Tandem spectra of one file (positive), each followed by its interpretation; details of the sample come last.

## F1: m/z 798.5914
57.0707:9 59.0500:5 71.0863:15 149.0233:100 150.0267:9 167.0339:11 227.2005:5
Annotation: Low-mass fragments fit 71.0863 C5H11+, 57.0707 C4H9+. No formula scored well. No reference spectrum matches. RT = 42.1 min

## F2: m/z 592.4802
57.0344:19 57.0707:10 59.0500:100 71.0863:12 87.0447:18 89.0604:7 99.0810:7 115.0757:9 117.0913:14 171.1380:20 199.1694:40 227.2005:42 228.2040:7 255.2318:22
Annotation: Low-mass fragments fit 117.0913 C6H13O2+, 115.0757 C6H11O2+, 99.0810 C6H11O+, 89.0604 C4H9O2+, 87.0447 C4H7O2+, 71.0863 C5H11+, 59.0500 C3H7O+. No formula scored well. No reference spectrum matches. RT = 42.1 min

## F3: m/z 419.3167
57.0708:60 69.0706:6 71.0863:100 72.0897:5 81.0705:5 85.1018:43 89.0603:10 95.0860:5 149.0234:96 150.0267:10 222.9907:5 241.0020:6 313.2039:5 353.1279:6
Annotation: Low-mass fragments fit 95.0860 C7H11+, 89.0603 C4H9O2+, 85.1018 C6H13+, 81.0705 C6H9+, 71.0863 C5H11+, 69.0706 C5H9+. No formula scored well. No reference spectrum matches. RT = 42.2 min

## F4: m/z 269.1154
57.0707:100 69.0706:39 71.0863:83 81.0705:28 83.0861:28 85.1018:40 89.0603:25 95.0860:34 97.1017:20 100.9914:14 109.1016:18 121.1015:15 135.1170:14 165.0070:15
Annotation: Low-mass fragments fit 135.1170 C10H15+, 121.1015 C9H13+, 109.1016 C8H13+, 97.1017 C7H13+, 95.0860 C7H11+, 89.0603 C4H9O2+, 85.1018 C6H13+, 83.0861 C6H11+, 81.0705 C6H9+, 71.0863 C5H11+, 69.0706 C5H9+, 57.0707 C4H9+. Often a marker: 89.0603 (polyethylene glycol unit); isomers are possible. No formula scored well. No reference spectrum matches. RT = 42.2 min

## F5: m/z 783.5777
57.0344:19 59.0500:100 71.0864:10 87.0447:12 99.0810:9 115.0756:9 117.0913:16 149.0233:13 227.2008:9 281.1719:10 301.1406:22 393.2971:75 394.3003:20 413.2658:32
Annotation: Low-mass fragments fit 117.0913 C6H13O2+, 115.0756 C6H11O2+, 99.0810 C6H11O+, 87.0447 C4H7O2+, 71.0864 C5H11+, 59.0500 C3H7O+. No formula scored well. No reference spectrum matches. RT = 42.2 min

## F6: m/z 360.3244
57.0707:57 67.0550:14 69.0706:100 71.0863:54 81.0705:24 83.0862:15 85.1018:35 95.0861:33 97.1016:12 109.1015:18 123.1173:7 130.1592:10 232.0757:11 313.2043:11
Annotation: Low-mass fragments fit 130.1592 C8H20N+, 123.1173 C9H15+, 109.1015 C8H13+, 97.1016 C7H13+, 95.0861 C7H11+, 85.1018 C6H13+, 83.0862 C6H11+, 81.0705 C6H9+, 71.0863 C5H11+, 69.0706 C5H9+, 67.0550 C5H7+, 57.0707 C4H9+. No formula scored well. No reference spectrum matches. RT = 42.2 min

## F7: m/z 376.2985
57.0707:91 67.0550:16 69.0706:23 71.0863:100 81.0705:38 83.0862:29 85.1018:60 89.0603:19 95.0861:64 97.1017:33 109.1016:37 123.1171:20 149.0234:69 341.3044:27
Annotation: Low-mass fragments fit 123.1171 C9H15+, 109.1016 C8H13+, 97.1017 C7H13+, 95.0861 C7H11+, 89.0603 C4H9O2+, 85.1018 C6H13+, 83.0862 C6H11+, 81.0705 C6H9+, 71.0863 C5H11+, 69.0706 C5H9+, 67.0550 C5H7+. Often a marker: 89.0603 (polyethylene glycol unit); isomers are possible. No formula scored well. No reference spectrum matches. RT = 42.2 min

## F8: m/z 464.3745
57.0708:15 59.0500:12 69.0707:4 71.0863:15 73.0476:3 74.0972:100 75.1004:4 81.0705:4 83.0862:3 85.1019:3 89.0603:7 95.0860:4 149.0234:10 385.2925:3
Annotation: Low-mass fragments fit 89.0603 C4H9O2+, 74.0972 C4H12N+, 71.0863 C5H11+, 59.0500 C3H7O+. No formula scored well. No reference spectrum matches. RT = 42.2 min

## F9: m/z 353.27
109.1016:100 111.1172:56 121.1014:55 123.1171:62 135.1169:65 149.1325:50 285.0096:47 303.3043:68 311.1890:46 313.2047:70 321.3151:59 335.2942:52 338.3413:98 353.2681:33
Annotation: Low-mass fragments fit 149.1325 C11H17+, 135.1169 C10H15+, 123.1171 C9H15+, 121.1014 C9H13+, 111.1172 C8H15+, 109.1016 C8H13+. No formula scored well. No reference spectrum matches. RT = 42.2 min

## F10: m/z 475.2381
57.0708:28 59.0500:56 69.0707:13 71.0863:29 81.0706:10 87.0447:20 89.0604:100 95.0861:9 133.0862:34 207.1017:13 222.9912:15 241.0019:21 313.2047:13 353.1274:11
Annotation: Low-mass fragments fit 133.0862 C6H13O3+, 95.0861 C7H11+, 89.0604 C4H9O2+, 87.0447 C4H7O2+, 81.0706 C6H9+, 71.0863 C5H11+, 69.0707 C5H9+. Often a marker: 133.0862 (polyethylene glycol unit), 89.0604 (polyethylene glycol unit); isomers are possible. No formula scored well. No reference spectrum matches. RT = 42.2 min

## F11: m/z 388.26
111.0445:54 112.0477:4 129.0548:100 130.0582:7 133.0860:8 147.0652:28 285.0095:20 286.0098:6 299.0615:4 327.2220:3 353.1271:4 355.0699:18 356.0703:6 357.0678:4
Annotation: Low-mass fragments fit 129.0548 C6H9O3+, 111.0445 C6H7O2+. No formula scored well. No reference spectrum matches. RT = 42.2 min

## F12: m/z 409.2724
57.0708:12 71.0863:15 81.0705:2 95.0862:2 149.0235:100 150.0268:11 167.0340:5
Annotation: Low-mass fragments fit 71.0863 C5H11+. No formula scored well. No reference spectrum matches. RT = 42.2 min

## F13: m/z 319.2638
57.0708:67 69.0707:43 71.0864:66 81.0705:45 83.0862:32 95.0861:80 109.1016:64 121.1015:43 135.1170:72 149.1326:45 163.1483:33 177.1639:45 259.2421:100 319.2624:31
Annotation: Low-mass fragments fit 163.1483 C12H19+, 149.1326 C11H17+, 135.1170 C10H15+, 121.1015 C9H13+, 109.1016 C8H13+, 95.0861 C7H11+, 83.0862 C6H11+, 81.0705 C6H9+, 71.0864 C5H11+, 69.0707 C5H9+. No formula scored well. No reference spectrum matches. RT = 42.2 min

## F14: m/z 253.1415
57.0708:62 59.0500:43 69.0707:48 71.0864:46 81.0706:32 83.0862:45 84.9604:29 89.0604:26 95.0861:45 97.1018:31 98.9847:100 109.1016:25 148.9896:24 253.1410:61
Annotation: Low-mass fragments fit 109.1016 C8H13+, 97.1018 C7H13+, 95.0861 C7H11+, 89.0604 C4H9O2+, 83.0862 C6H11+, 81.0706 C6H9+, 71.0864 C5H11+, 69.0707 C5H9+, 59.0500 C3H7O+. Often a marker: 89.0604 (polyethylene glycol unit); isomers are possible. No formula scored well. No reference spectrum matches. RT = 42.2 min

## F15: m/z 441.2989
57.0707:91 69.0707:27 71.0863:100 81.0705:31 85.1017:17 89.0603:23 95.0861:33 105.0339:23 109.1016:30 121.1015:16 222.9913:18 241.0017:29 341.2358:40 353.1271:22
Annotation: Low-mass fragments fit 121.1015 C9H13+, 109.1016 C8H13+, 95.0861 C7H11+, 89.0603 C4H9O2+, 85.1017 C6H13+, 81.0705 C6H9+, 71.0863 C5H11+, 69.0707 C5H9+. Often a marker: 89.0603 (polyethylene glycol unit); isomers are possible. No formula scored well. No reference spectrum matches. RT = 42.2 min

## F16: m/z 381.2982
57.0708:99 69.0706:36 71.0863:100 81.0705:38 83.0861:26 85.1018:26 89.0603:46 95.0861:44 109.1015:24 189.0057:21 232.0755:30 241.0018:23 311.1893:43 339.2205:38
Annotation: Low-mass fragments fit 109.1015 C8H13+, 95.0861 C7H11+, 89.0603 C4H9O2+, 85.1018 C6H13+, 83.0861 C6H11+, 81.0705 C6H9+, 71.0863 C5H11+, 69.0706 C5H9+. Often a marker: 89.0603 (polyethylene glycol unit); isomers are possible. No formula scored well. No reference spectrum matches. RT = 42.3 min

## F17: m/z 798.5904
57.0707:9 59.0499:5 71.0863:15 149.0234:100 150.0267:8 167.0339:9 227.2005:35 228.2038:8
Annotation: Low-mass fragments fit 71.0863 C5H11+, 57.0707 C4H9+. No formula scored well. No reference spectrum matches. RT = 42.3 min

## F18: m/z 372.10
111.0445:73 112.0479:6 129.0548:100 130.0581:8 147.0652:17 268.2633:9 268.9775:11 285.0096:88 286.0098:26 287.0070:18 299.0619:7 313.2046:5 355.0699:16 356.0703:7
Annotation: Low-mass fragments fit 129.0548 C6H9O3+, 111.0445 C6H7O2+. No formula scored well. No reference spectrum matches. RT = 42.3 min

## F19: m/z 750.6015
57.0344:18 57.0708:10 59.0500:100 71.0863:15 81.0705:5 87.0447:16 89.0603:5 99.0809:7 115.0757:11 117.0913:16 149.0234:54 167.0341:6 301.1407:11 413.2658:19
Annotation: Low-mass fragments fit 117.0913 C6H13O2+, 115.0757 C6H11O2+, 99.0809 C6H11O+, 89.0603 C4H9O2+, 87.0447 C4H7O2+, 71.0863 C5H11+, 59.0500 C3H7O+. No formula scored well. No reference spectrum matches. RT = 42.3 min

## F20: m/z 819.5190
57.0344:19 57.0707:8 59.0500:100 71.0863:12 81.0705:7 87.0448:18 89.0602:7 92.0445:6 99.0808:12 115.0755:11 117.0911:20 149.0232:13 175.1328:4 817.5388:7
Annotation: Low-mass fragments fit 117.0911 C6H13O2+, 115.0755 C6H11O2+, 99.0808 C6H11O+, 89.0602 C4H9O2+, 87.0448 C4H7O2+, 81.0705 C6H9+, 71.0863 C5H11+, 59.0500 C3H7O+, 57.0707 C4H9+. No formula scored well. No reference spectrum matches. RT = 42.3 min

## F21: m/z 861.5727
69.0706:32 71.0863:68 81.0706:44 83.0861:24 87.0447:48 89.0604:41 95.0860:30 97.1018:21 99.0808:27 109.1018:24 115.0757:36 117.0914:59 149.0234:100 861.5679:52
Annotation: Low-mass fragments fit 117.0914 C6H13O2+, 115.0757 C6H11O2+, 109.1018 C8H13+, 99.0808 C6H11O+, 97.1018 C7H13+, 95.0860 C7H11+, 89.0604 C4H9O2+, 87.0447 C4H7O2+, 83.0861 C6H11+, 81.0706 C6H9+, 71.0863 C5H11+, 69.0706 C5H9+. Often a marker: 89.0604 (polyethylene glycol unit); isomers are possible. No formula scored well. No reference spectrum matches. RT = 42.3 min

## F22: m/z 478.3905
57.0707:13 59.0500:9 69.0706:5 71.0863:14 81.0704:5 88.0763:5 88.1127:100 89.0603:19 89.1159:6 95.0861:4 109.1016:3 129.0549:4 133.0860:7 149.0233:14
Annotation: Low-mass fragments fit 89.0603 C4H9O2+, 88.1127 C5H14N+, 88.0763 C4H10NO+, 71.0863 C5H11+, 59.0500 C3H7O+, 57.0707 C4H9+. Often a marker: 89.0603 (polyethylene glycol unit); isomers are possible. No formula scored well. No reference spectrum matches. RT = 42.3 min

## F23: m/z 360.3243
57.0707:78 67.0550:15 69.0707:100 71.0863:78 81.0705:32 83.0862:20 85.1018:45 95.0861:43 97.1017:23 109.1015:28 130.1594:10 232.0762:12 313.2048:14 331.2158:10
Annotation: Low-mass fragments fit 130.1594 C8H20N+, 109.1015 C8H13+, 97.1017 C7H13+, 95.0861 C7H11+, 85.1018 C6H13+, 83.0862 C6H11+, 81.0705 C6H9+, 71.0863 C5H11+, 69.0707 C5H9+, 67.0550 C5H7+. No formula scored well. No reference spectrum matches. RT = 42.4 min

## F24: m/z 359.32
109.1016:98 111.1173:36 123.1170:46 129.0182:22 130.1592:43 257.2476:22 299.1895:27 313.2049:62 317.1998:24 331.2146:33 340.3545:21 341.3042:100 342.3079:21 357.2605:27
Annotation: Low-mass fragments fit 130.1592 C8H20N+, 123.1170 C9H15+, 111.1173 C8H15+, 109.1016 C8H13+. No formula scored well. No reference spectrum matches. RT = 42.4 min

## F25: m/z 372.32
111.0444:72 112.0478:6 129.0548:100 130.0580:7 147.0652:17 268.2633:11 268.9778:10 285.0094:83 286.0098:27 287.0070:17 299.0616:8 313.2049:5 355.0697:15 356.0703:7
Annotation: Low-mass fragments fit 129.0548 C6H9O3+, 111.0444 C6H7O2+. No formula scored well. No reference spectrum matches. RT = 42.4 min

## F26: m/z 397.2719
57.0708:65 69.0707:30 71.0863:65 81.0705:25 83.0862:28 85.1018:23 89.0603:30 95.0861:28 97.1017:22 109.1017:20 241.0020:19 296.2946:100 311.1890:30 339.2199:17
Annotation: Low-mass fragments fit 109.1017 C8H13+, 97.1017 C7H13+, 95.0861 C7H11+, 89.0603 C4H9O2+, 85.1018 C6H13+, 83.0862 C6H11+, 81.0705 C6H9+, 71.0863 C5H11+, 69.0707 C5H9+. Often a marker: 89.0603 (polyethylene glycol unit); isomers are possible. No formula scored well. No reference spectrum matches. RT = 42.4 min

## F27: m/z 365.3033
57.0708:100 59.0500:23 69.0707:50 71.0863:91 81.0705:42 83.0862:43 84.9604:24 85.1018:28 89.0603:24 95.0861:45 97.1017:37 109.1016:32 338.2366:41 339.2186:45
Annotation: Low-mass fragments fit 109.1016 C8H13+, 97.1017 C7H13+, 95.0861 C7H11+, 89.0603 C4H9O2+, 85.1018 C6H13+, 83.0862 C6H11+, 81.0705 C6H9+, 71.0863 C5H11+, 69.0707 C5H9+, 59.0500 C3H7O+. Often a marker: 89.0603 (polyethylene glycol unit); isomers are possible. No formula scored well. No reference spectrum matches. RT = 42.4 min

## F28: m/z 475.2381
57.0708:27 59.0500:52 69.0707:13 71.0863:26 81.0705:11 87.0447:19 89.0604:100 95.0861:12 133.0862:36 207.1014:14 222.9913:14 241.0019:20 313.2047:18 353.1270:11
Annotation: Low-mass fragments fit 133.0862 C6H13O3+, 95.0861 C7H11+, 89.0604 C4H9O2+, 87.0447 C4H7O2+, 81.0705 C6H9+, 71.0863 C5H11+, 69.0707 C5H9+, 59.0500 C3H7O+. Often a marker: 133.0862 (polyethylene glycol unit), 89.0604 (polyethylene glycol unit); isomers are possible. No formula scored well. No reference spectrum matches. RT = 42.4 min

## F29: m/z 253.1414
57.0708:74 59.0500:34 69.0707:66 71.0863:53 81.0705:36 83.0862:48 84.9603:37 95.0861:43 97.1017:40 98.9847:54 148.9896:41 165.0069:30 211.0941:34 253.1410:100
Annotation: Low-mass fragments fit 97.1017 C7H13+, 95.0861 C7H11+, 83.0862 C6H11+, 81.0705 C6H9+, 71.0863 C5H11+, 69.0707 C5H9+, 59.0500 C3H7O+. No formula scored well. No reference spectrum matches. RT = 42.4 min

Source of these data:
Organism: Theonella swinhoei
Mass spectrometer: Q Exactive
Preparation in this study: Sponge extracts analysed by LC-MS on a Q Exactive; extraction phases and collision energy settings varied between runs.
Data set: Theonella swinhoei (white chemotype)
